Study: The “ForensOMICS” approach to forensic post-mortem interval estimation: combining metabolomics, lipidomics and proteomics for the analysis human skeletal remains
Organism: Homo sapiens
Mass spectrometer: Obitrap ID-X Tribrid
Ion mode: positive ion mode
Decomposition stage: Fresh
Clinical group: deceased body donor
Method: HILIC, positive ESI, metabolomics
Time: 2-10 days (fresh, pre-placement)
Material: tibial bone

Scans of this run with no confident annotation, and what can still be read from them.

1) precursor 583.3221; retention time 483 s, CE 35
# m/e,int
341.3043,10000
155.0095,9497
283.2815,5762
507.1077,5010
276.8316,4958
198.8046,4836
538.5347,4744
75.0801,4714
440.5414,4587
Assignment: Tentative composition C27H52O11P+. A better scan would help confirm this. Much of the strong signal is not assigned to this ion. The spectrum may be mixed.

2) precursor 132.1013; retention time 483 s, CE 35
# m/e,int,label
86.0960,10000,C5H12N+ (CH2O2 lost)
Assignment: [M+H]+ of C6H13NO2; a weak lead is Leucine, CC(C)CC(N)C(=O)O or something close to it. Class: Carboxylic acids and derivatives.
Structure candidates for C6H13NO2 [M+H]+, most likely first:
Leucine, CC(C)CC(N)C(=O)O, p=0.55
Isoleucine, CCC(C)C(N)C(=O)O, p=0.09
other, p=0.36

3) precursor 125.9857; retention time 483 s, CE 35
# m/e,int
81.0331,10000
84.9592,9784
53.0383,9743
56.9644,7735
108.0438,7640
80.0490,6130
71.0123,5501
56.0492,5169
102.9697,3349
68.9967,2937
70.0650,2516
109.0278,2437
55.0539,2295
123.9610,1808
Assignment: Unknown. The spectrum may be mixed.

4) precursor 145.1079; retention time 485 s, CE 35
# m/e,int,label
86.0596,10000,C4H8NO+ (CH5N3 lost)
62.9287,1504,
60.0552,926,
121.9656,820,
128.0812,788,C5H10N3O+ (NH3 lost)
145.1077,470,precursor
85.0756,395,
Assignment: [M+H]+ of C5H12N4O, probably 4-guanidinobutanamide, NC(=O)CCCN=C(N)N.
Structure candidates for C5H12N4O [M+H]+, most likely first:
4-guanidinobutanamide, NC(=O)CCCN=C(N)N, p=0.80
other, p=0.20

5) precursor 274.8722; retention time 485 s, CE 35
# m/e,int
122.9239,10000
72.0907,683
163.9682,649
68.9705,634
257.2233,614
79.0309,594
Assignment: Reads as inorganic or metal-containing ion.

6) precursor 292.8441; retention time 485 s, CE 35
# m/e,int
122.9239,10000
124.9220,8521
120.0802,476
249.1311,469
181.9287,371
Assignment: Reads as inorganic or metal-containing ion.

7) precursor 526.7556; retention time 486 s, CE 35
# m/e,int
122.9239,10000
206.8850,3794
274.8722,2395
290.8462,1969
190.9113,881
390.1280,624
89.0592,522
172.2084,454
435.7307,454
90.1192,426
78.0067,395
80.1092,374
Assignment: Reads as inorganic or metal-containing ion.

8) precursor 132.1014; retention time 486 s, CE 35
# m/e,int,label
86.0960,10000,C5H12N+ (CH2O2 lost)
Assignment: [M+H]+ of C6H13NO2; a weak lead is Isoleucine, CCC(C)C(N)C(=O)O or something close to it. Class: Carboxylic acids and derivatives.
Structure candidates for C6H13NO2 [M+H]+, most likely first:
Isoleucine, CCC(C)C(N)C(=O)O, p=0.53
Leucine, CC(C)CC(N)C(=O)O, p=0.09
Norleucine, CCCCC(N)C(=O)O, p=0.03
other, p=0.35

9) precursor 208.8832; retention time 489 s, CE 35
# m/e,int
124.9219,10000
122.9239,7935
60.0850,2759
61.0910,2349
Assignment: Reads as inorganic or metal-containing ion.

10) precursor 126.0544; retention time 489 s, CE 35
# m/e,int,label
126.0543,10000,precursor
81.0442,1913,
53.0383,1228,C4H5+ (C2H3NO2 lost)
81.0330,972,C5H5O+ (CH3NO lost)
108.0438,891,C6H6NO+ (H2O lost)
80.0491,804,C5H6N+ (CH2O2 lost)
84.9592,695,
71.0124,542,C3H3O2+ (C3H5N lost)
56.0492,518,C3H6N+ (C3H2O2 lost)
56.9645,508,
54.0335,404,C3H4N+ (C3H4O2 lost)
70.0647,389,C4H8N+ (C2O2 lost)
109.0390,274,
113.8874,217,
Assignment: Likely formula C6H7NO2 ([M+H]+, ion C6H8NO2+).
Structure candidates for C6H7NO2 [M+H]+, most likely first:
2-methyl-4H-1,4-oxazepin-5-one, CC1=CNC(=O)C=CO1, p=0.08
Cc1c[nH]c(=O)cc1O, p=0.07
2H-oxazocin-6-ol, Oc1ccc[nH]occ1, p=0.04
4-hydroxy-2-methyl-3H-pyridin-6-one, CC1=NC(=O)C=C(O)C1, p=0.04
other, p=0.77

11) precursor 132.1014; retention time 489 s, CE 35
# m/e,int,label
86.0959,10000,C5H12N+ (CH2O2 lost)
Assignment: Likely formula C6H13NO2 ([M+H]+, ion C6H14NO2+). Class: Carboxylic acids and derivatives.
Structure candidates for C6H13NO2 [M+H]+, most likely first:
Leucine, CC(C)CC(N)C(=O)O, p=0.36
Norleucine, CCCCC(N)C(=O)O, p=0.17
Isoleucine, CCC(C)C(N)C(=O)O, p=0.03
other, p=0.44

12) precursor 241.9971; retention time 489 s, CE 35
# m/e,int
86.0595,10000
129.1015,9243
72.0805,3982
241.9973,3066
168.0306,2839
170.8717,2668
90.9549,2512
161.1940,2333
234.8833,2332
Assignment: No confident match or formula.

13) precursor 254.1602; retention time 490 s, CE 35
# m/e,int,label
195.1120,10000,C10H15N2O2+ (CH5N3 lost)
254.1602,6538,precursor
167.1170,1875,C9H15N2O+ (C2H5N3O lost)
98.0599,1293,C5H8NO+
102.1387,1169,
Assignment: Tentative composition C11H20N5O2+.
Structure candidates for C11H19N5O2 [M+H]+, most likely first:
Verpacamide A, NC(N)=NCCCC1NC(=O)C2CCCN2C1=O, p=0.18
other, p=0.82

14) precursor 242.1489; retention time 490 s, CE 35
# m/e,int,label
129.1016,10000,C6H13N2O+
86.0596,6714,C4H8NO+
72.0803,4180,C4H10N+
242.1490,1962,precursor
68.0492,975,C4H6N+
119.1432,974,
62.9744,958,
123.9980,928,
169.8774,908,
142.0560,897,
97.1347,846,
101.0449,839,
Assignment: [M+H]+ of C11H19N3O3; probably O=C(NCC(=O)N1CCCC1)C1CC(O)CN1 or a near isomer. The spectrum may be mixed.
Structure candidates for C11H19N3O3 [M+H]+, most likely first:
O=C(NCC(=O)N1CCCC1)C1CC(O)CN1, p=0.75
other, p=0.25

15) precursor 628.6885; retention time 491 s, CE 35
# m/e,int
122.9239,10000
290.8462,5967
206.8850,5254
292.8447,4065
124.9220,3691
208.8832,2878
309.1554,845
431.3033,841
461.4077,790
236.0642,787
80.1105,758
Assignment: Reads as inorganic or metal-containing ion.
